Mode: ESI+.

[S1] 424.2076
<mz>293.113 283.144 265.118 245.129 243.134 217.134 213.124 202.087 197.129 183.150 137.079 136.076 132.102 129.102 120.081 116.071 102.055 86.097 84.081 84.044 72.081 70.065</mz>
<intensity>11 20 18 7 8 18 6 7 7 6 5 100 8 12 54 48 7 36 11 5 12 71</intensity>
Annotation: Tentatively Tyr-Ile-Glu, CCC(C)C(NC(=O)C(N)Cc1ccc(O)cc1)C(=O)NC(CCC(=O)O)C(=O)O or a related isomer (C20H29N3O7, [M+H]+). Retention time: 151 s.
Assigned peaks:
m/z 293.113 C14H17N2O5+
m/z 283.144 C17H19N2O2+
m/z 265.118 C13H17N2O4+
m/z 245.129 C14H17N2O2+
m/z 243.134 C11H19N2O4+
m/z 217.134 C13H17N2O+
m/z 213.124 C10H17N2O3+
m/z 202.087 C12H12NO2+
m/z 197.129 C10H17N2O2+
m/z 183.150 C10H19N2O+
m/z 136.076 C8H10NO+
m/z 132.102 C6H14NO2+
m/z 129.102 C6H13N2O+
m/z 120.081 C8H10N+
m/z 116.071 C5H10NO2+
m/z 102.055 C4H8NO2+
m/z 86.097 C5H12N+
m/z 84.081 C5H10N+
m/z 84.044 C4H6NO+
m/z 72.081 C4H10N+
m/z 70.065 C4H8N+

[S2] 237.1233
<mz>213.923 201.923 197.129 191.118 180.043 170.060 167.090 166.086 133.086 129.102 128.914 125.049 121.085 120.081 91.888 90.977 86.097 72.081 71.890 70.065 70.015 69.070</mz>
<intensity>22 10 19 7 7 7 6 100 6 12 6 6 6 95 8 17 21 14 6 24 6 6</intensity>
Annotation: Tentatively Ala-phe, CC(N)C(=O)NC(Cc1ccccc1)C(=O)O or a related isomer (C12H16N2O3, [M+H]+). Class: Carboxylic acids and derivatives. Retention time: 104 s.
Possible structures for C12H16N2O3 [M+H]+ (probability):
Ala-phe, CC(N)C(=O)NC(Cc1ccccc1)C(=O)O, p=0.43
none of these, p=0.57
Assigned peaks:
m/z 191.118 C11H15N2O+
m/z 170.060 C11H8NO+
m/z 166.086 C9H12NO2+
m/z 129.102 C6H13N2O+
m/z 120.081 C8H10N+
m/z 86.097 C5H12N+
m/z 72.081 C4H10N+
m/z 70.065 C4H8N+
m/z 69.070 C5H9+

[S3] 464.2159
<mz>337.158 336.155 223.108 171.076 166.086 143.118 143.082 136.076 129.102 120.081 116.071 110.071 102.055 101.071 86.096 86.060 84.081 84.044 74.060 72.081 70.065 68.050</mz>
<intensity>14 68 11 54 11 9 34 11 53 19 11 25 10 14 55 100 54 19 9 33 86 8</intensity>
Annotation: Low-mass fragments fit 171.076 C7H11N2O3+, 143.118 C7H15N2O+, 143.082 C6H11N2O2+, 136.076 C8H10NO+, 129.102 C6H13N2O+, 120.081 C8H10N+, 116.071 C5H10NO2+, 110.071 C5H8N3+, 102.055 C4H8NO2+, 101.071 C4H9N2O+, 86.096 C5H12N+, 86.060 C4H8NO+, 84.081 C5H10N+, 84.044 C4H6NO+, 74.060 C3H8NO+, 72.081 C4H10N+, 70.065 C4H8N+, 68.050 C4H6N+. Possible markers: 120.081 (phenylalanine immonium), 110.071 (histidine immonium), 86.096 (leucine or isoleucine immonium). Retention time: 123 s.

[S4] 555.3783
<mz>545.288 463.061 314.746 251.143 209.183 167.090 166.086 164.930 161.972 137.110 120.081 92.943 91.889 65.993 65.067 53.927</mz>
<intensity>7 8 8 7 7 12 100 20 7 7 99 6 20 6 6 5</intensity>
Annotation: Candidate ion formulas, none certain: C33H51N2O5+ (score 0.10, explains 37%). Low-mass fragments fit 120.081 C8H10N+. Possible markers: 120.081 (phenylalanine immonium). Retention time: 290 s.

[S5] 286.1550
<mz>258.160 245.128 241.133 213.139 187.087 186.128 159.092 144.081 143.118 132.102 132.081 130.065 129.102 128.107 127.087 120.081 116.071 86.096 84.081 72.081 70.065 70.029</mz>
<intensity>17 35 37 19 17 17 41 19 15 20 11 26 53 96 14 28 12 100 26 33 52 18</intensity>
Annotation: Tentative composition C16H20N3O2+. Retention time: 158 s.
Assigned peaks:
m/z 258.160 C15H20N3O+
m/z 245.128 C14H17N2O2+
m/z 241.133 C15H17N2O+
m/z 213.139 C14H17N2+
m/z 187.087 C11H11N2O+
m/z 186.128 C13H16N+
m/z 159.092 C10H11N2+
m/z 144.081 C10H10N+
m/z 143.118 C7H15N2O+
m/z 132.102 C6H14NO2+
m/z 132.081 C9H10N+
m/z 130.065 C9H8N+
m/z 129.102 C6H13N2O+
m/z 128.107 C7H14NO+
m/z 127.087 C6H11N2O+
m/z 120.081 C8H10N+
m/z 116.071 C5H10NO2+
m/z 86.096 C5H12N+
m/z 84.081 C5H10N+
m/z 72.081 C4H10N+
m/z 70.065 C4H8N+
m/z 70.029 C3H4NO+

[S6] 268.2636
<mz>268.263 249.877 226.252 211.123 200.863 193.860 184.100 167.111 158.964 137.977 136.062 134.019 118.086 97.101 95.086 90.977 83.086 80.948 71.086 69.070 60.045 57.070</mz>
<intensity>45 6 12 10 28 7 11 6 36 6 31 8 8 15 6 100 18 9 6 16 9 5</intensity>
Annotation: Tentative composition C17H34NO+. This scan alone may not settle the call. Some main peaks are unassigned, so the spectrum may be mixed. Retention time: 496 s.

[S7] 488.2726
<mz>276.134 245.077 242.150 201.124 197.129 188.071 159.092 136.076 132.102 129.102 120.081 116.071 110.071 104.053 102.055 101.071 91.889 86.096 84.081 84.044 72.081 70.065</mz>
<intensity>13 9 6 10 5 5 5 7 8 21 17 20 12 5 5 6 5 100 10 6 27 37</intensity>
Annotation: Candidate ion formulas, none certain: C24H39N3NaO6+ (score 0.16, explains 97%). Low-mass fragments fit 159.092 C10H11N2+, 136.076 C8H10NO+, 132.102 C6H14NO2+, 129.102 C6H13N2O+, 120.081 C8H10N+, 116.071 C5H10NO2+, 110.071 C5H8N3+, 101.071 C4H9N2O+, 86.096 C5H12N+, 84.081 C5H10N+, 84.044 C4H6NO+, 72.081 C4H10N+, 70.065 C4H8N+. Possible markers: 120.081 (phenylalanine immonium), 86.096 (leucine or isoleucine immonium), 70.065 (proline immonium). Retention time: 162 s.

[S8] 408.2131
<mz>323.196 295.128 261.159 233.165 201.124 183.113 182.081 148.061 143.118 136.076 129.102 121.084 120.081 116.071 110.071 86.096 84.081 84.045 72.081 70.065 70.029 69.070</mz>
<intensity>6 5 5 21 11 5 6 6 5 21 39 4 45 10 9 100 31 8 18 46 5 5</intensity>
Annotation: Tentatively Leu-Phe-Glu, CC(C)CC(N)C(=O)NC(Cc1ccccc1)C(=O)NC(CCC(=O)O)C(=O)O or a related isomer (C20H29N3O6, [M+H]+). Class: Polypeptides. Retention time: 134 s.
Possible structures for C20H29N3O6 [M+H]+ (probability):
Ile-Phe-Glu, CCC(C)C(N)C(=O)NC(Cc1ccccc1)C(=O)NC(CCC(=O)O)C(=O)O, p=0.17
Leu-Phe-Glu, CC(C)CC(N)C(=O)NC(Cc1ccccc1)C(=O)NC(CCC(=O)O)C(=O)O, p=0.12
none of these, p=0.71
Assigned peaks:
m/z 323.196 C17H27N2O4+
m/z 295.128 C14H19N2O5+
m/z 261.159 C15H21N2O2+
m/z 233.165 C14H21N2O+
m/z 201.124 C9H17N2O3+
m/z 183.113 C9H15N2O2+
m/z 182.081 C9H12NO3+
m/z 148.061 C5H10NO4+
m/z 143.118 C7H15N2O+
m/z 136.076 C8H10NO+
m/z 129.102 C6H13N2O+
m/z 120.081 C8H10N+
m/z 116.071 C5H10NO2+
m/z 110.071 C5H8N3+
m/z 86.096 C5H12N+
m/z 84.081 C5H10N+
m/z 84.045 C4H6NO+
m/z 72.081 C4H10N+
m/z 70.065 C4H8N+
m/z 70.029 C3H4NO+
m/z 69.070 C5H9+

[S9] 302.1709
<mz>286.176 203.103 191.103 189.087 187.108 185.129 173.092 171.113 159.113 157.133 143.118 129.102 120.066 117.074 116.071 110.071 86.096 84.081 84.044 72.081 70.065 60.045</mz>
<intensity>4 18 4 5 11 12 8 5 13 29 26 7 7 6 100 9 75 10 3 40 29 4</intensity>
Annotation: Tentatively Ser-Val-Pro, CC(C)C(NC(=O)C(N)CO)C(=O)N1CCCC1C(=O)O or a related isomer (C13H23N3O5, [M+H]+). Class: Carboxylic acids and derivatives. Retention time: 27 s.
Possible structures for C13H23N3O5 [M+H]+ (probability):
Ser-Val-Pro, CC(C)C(NC(=O)C(N)CO)C(=O)N1CCCC1C(=O)O, p=0.62
none of these, p=0.38
Assigned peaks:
m/z 203.103 C8H15N2O4+
m/z 191.103 C7H15N2O4+
m/z 189.087 C7H13N2O4+
m/z 187.108 C8H15N2O3+
m/z 185.129 C9H17N2O2+
m/z 173.092 C7H13N2O3+
m/z 171.113 C8H15N2O2+
m/z 159.113 C7H15N2O2+
m/z 157.133 C8H17N2O+
m/z 143.118 C7H15N2O+
m/z 129.102 C6H13N2O+
m/z 120.066 C4H10NO3+
m/z 116.071 C5H10NO2+
m/z 110.071 C5H8N3+
m/z 86.096 C5H12N+
m/z 84.081 C5H10N+
m/z 72.081 C4H10N+
m/z 70.065 C4H8N+

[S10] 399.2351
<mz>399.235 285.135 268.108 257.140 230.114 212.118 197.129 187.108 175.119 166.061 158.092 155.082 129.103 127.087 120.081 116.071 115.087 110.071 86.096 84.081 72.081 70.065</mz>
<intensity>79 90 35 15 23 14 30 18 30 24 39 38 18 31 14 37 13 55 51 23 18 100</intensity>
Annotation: Likely formula C17H30N6O5 ([M+H]+, ion C17H31N6O5+). Retention time: 44 s.
Assigned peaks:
m/z 399.235 precursor
m/z 285.135 C15H17N4O2+
m/z 257.140 C14H17N4O+
m/z 230.114 C9H16N3O4+
m/z 212.118 C13H14N3+
m/z 197.129 C10H17N2O2+
m/z 187.108 C8H15N2O3+
m/z 175.119 C6H15N4O2+
m/z 166.061 C7H8N3O2+
m/z 158.092 C6H12N3O2+
m/z 155.082 C7H11N2O2+
m/z 129.103 C6H13N2O+
m/z 127.087 C6H11N2O+
m/z 120.081 C8H10N+
m/z 116.071 C5H10NO2+
m/z 115.087 C5H11N2O+
m/z 110.071 C5H8N3+
m/z 86.096 C5H12N+
m/z 84.081 C5H10N+
m/z 72.081 C4H10N+
m/z 70.065 C4H8N+

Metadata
Organism or sample type: Bacteroides fragilis
MS platform: Q Exactive
Preparation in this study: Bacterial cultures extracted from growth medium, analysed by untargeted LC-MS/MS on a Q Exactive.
Time: 72 h
Material: bacterial culture
Treatment: bile acids added
Strain: G000009925 | Bacteroides fragilis NCTC 9343
Study: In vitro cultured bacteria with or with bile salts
